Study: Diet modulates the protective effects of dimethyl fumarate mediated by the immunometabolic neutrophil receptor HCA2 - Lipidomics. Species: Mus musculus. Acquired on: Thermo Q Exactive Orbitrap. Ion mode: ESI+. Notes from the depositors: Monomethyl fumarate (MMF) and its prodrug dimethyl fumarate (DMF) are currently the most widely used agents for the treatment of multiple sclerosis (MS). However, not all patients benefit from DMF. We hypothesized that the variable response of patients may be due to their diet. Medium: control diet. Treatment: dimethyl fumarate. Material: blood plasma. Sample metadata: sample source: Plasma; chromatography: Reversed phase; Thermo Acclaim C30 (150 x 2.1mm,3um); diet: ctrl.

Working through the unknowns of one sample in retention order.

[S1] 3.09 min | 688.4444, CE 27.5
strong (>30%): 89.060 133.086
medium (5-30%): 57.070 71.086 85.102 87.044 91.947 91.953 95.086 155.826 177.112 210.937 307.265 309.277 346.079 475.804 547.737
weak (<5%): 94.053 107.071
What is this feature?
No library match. Formula: undetermined. Low-mass fragments fit 95.086 C7H11+, 89.060 C4H9O2+, 87.044 C4H7O2+, 85.102 C6H13+, 71.086 C5H11+, 57.070 C4H9+. Often a marker: 89.060 (polyethylene glycol unit); isomers are possible.

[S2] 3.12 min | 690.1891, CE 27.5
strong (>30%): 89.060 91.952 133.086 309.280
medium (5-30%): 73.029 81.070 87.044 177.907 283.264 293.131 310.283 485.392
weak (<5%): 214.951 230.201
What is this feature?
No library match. Formula: undetermined. Low-mass fragments fit 89.060 C4H9O2+, 87.044 C4H7O2+, 81.070 C6H9+, 73.029 C3H5O2+. Often a marker: 89.060 (polyethylene glycol unit); isomers are possible.

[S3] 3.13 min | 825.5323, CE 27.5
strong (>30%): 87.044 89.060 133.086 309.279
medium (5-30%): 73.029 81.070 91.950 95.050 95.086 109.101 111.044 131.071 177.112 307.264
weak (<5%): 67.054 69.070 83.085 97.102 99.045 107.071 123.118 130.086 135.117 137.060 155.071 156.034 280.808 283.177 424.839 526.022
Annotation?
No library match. Formula: undetermined. Low-mass fragments fit 109.101 C8H13+, 95.086 C7H11+, 89.060 C4H9O2+, 87.044 C4H7O2+, 81.070 C6H9+, 73.029 C3H5O2+. Often a marker: 89.060 (polyethylene glycol unit); isomers are possible. The spectrum may be mixed.

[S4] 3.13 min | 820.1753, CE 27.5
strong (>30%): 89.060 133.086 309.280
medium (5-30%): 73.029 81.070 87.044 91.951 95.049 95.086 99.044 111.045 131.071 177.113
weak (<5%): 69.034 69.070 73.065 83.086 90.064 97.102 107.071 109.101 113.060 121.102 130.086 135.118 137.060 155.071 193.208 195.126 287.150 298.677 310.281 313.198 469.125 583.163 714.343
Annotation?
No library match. Formula: undetermined. Low-mass fragments fit 95.086 C7H11+, 89.060 C4H9O2+, 87.044 C4H7O2+, 81.070 C6H9+, 73.029 C3H5O2+. Often a marker: 89.060 (polyethylene glycol unit); isomers are possible.

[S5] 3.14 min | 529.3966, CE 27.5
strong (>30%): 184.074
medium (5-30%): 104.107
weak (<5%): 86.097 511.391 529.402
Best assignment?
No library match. Ranked ion formulas (unconfirmed): C25H58N2O7P+, score 0.41. Low-mass fragments fit 104.107 C5H14NO+. Often a marker: 104.107 (choline); isomers are possible.

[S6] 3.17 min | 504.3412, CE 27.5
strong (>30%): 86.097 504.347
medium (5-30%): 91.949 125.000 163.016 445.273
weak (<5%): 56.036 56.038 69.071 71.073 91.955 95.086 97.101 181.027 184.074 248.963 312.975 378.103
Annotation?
Tentative composition C26H51NO6P+. Class: Glycerophospholipids.
Assigned peaks: 86.097 C5H12N+; 97.101 C7H13+; 125.000 C2H6O4P+; 163.016 C5H8O4P+; 181.027 C5H10O5P+; 184.074 C5H15NO4P+; 445.273 C23H42O6P+ (loss of C3H9N); 504.347 C26H51NO6P+ precursor

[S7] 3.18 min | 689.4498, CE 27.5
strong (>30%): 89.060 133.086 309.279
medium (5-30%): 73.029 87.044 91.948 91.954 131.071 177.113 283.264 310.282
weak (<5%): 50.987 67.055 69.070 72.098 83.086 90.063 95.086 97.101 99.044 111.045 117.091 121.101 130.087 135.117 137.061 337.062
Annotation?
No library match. Formula: undetermined. Low-mass fragments fit 89.060 C4H9O2+, 87.044 C4H7O2+, 73.029 C3H5O2+. Often a marker: 89.060 (polyethylene glycol unit); isomers are possible.

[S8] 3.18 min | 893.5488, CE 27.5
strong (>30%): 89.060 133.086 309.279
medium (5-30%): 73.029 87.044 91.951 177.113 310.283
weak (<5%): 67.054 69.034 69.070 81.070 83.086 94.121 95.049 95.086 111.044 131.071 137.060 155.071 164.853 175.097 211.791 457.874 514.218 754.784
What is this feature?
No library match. Formula: undetermined. Low-mass fragments fit 89.060 C4H9O2+, 87.044 C4H7O2+, 73.029 C3H5O2+. Often a marker: 89.060 (polyethylene glycol unit); isomers are possible.

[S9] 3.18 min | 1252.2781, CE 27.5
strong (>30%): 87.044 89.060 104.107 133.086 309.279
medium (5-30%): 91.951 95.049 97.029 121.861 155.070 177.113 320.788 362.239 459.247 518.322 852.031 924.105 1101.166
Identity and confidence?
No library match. Formula: undetermined. Low-mass fragments fit 104.107 C5H14NO+, 89.060 C4H9O2+, 87.044 C4H7O2+. Often a marker: 104.107 (choline), 89.060 (polyethylene glycol unit); isomers are possible.

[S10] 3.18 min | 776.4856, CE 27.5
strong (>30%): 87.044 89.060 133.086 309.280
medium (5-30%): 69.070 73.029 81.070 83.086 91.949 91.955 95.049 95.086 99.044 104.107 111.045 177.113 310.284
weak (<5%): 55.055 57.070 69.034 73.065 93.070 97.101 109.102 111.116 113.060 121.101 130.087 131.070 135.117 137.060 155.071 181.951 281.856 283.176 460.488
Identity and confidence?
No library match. Formula: undetermined. Low-mass fragments fit 104.107 C5H14NO+, 95.086 C7H11+, 89.060 C4H9O2+, 87.044 C4H7O2+, 83.086 C6H11+, 81.070 C6H9+, 73.029 C3H5O2+, 69.070 C5H9+. Often a marker: 89.060 (polyethylene glycol unit); isomers are possible.

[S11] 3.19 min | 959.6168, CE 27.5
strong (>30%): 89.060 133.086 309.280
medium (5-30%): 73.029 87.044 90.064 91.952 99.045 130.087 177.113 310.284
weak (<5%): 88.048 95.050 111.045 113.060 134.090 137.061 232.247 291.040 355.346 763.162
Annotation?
A weak lead: LPE 18:1, C23H46NO7P, [2M+H]+. This ion alone may not settle the call. The spectrum may be mixed.
Assigned peaks: 73.029 C3H5O2+; 87.044 C4H7O2+; 89.060 C4H9O2+; 99.045 C5H7O2+; 111.045 C6H7O2+; 113.060 C6H9O2+; 130.087 C6H12NO2+; 133.086 C6H13O3+; 177.113 C8H17O4+; 309.280 C20H37O2+

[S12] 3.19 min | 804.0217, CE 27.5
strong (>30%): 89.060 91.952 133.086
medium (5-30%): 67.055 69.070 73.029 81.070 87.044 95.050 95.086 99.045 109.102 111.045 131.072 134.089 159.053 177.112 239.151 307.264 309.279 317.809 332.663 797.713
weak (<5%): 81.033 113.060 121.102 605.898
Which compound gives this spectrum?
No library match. Formula: undetermined. Low-mass fragments fit 109.102 C8H13+, 99.045 C5H7O2+, 95.086 C7H11+, 89.060 C4H9O2+, 87.044 C4H7O2+, 81.070 C6H9+, 73.029 C3H5O2+, 69.070 C5H9+, 67.055 C5H7+. Often a marker: 89.060 (polyethylene glycol unit); isomers are possible.

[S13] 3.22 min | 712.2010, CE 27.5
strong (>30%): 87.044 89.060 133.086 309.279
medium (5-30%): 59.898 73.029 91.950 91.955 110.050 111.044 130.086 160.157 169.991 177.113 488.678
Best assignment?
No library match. Formula: undetermined. Low-mass fragments fit 89.060 C4H9O2+, 87.044 C4H7O2+, 73.029 C3H5O2+. Often a marker: 89.060 (polyethylene glycol unit); isomers are possible.

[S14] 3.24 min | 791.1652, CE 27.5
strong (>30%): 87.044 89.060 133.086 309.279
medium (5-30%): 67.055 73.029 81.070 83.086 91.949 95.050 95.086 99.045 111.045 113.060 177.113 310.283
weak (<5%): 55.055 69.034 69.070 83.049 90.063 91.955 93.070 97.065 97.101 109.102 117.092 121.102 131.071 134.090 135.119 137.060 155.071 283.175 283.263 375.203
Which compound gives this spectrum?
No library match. Formula: undetermined. Low-mass fragments fit 95.086 C7H11+, 89.060 C4H9O2+, 87.044 C4H7O2+, 83.086 C6H11+, 81.070 C6H9+, 73.029 C3H5O2+, 67.055 C5H7+. Often a marker: 89.060 (polyethylene glycol unit); isomers are possible.

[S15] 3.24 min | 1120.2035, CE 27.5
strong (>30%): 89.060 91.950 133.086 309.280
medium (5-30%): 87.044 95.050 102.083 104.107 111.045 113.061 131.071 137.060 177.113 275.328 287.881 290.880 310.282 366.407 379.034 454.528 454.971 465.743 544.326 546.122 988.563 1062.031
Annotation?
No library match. Formula: undetermined. Low-mass fragments fit 113.061 C6H9O2+, 111.045 C6H7O2+, 104.107 C5H14NO+, 89.060 C4H9O2+, 87.044 C4H7O2+. Often a marker: 89.060 (polyethylene glycol unit); isomers are possible.

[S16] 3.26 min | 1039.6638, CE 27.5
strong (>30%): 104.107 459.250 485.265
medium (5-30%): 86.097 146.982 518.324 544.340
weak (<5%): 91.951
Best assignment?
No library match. Formula: undetermined. Low-mass fragments fit 104.107 C5H14NO+, 86.097 C5H12N+. Often a marker: 104.107 (choline); isomers are possible.
